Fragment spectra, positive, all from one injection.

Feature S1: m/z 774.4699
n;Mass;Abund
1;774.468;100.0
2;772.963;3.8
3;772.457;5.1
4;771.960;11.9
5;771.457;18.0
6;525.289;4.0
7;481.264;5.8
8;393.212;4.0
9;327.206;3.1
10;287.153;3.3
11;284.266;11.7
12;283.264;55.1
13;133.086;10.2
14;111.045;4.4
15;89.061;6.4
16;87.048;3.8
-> Fragments with one fitting formula: 111.045 C6H7O2+, 89.061 C4H9O2+. No formula scored well. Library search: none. tR 448 s.

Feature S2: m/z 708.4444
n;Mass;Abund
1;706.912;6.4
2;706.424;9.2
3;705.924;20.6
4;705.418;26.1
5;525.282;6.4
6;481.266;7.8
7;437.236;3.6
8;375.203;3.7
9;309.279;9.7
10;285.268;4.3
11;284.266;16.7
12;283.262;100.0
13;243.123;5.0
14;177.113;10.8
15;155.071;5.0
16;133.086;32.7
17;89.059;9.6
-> Fragments with one fitting formula: 155.071 C8H11O3+, 89.059 C4H9O2+. Formula candidates: C35H67NO11P+ (78% of fragment height). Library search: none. tR 451 s.

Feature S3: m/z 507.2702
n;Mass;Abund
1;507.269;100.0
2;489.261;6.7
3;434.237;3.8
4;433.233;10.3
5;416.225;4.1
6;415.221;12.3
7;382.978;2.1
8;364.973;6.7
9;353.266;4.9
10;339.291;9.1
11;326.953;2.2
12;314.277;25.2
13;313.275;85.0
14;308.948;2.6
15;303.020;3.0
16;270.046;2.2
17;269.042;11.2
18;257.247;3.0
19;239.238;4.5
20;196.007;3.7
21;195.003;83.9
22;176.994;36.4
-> Likely the lipid LPG 16:0 (C22H45O9P, [M+Na]+). tR 404 s.
Peak formulas, by exact mass: 507.269: precursor; 489.261: C22H43NaO8P+ (loss of H2O); 415.221: C19H37NaO6P+ (loss of C3H8O3); 339.291: C21H39O3+ (loss of CH6NaO6P); 313.275: C19H37O3+ (loss of C3H8NaO6P); 239.238: C16H31O+; 195.003: C3H9NaO6P+

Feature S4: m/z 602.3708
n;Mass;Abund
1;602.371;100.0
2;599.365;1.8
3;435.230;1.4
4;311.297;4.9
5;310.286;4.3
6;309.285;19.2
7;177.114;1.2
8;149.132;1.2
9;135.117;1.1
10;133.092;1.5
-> Fragments with one fitting formula: 149.132 C11H17+, 135.117 C10H15+. No formula scored well. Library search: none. tR 490 s.

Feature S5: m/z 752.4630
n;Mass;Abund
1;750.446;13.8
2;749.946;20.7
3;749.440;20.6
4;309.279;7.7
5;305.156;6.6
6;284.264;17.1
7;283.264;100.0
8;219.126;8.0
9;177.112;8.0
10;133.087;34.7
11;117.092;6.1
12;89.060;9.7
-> Fragments with one fitting formula: 117.092 C6H13O2+, 89.060 C4H9O2+. No formula scored well. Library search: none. tR 448 s.

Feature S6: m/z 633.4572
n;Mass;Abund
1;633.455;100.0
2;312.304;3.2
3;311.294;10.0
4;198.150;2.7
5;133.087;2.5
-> Best ion formula, uncertain: C34H65O10+. tR 477 s.
Structure candidates for C34H64O10 [M+H]+, most likely first: 33% CCCCCCCCCCCCCCCCCC(=O)OCCOCCOCCOCCOCCOC(=O)CCCCC(=O)O; 67% something else
Peak formulas, by exact mass: 633.455: precursor; 311.294: C20H39O2+

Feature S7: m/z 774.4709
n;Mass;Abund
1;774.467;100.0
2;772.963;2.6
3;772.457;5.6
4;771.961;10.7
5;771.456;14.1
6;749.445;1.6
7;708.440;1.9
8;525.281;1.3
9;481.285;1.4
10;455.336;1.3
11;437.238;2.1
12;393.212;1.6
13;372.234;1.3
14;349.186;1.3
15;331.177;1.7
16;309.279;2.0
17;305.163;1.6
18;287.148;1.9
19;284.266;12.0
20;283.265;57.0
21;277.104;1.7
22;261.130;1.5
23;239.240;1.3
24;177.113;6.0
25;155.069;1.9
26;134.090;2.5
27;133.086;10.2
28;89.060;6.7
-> Fragments with one fitting formula: 89.060 C4H9O2+. No formula scored well. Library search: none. tR 452 s.

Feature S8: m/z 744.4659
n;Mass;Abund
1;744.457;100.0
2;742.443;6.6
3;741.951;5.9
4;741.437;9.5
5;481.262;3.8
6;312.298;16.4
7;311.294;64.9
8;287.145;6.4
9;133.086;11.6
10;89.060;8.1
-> Fragments with one fitting formula: 89.060 C4H9O2+. No formula scored well. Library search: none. tR 485 s.

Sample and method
Sample origin: Leptospira
Acquired on: maXis
Medium: minimal medium
Strain: Paris
Method: C18 LC-MS/MS positive mode, maXis
Title: Leptospira-media-test
Tags: Leptospira media
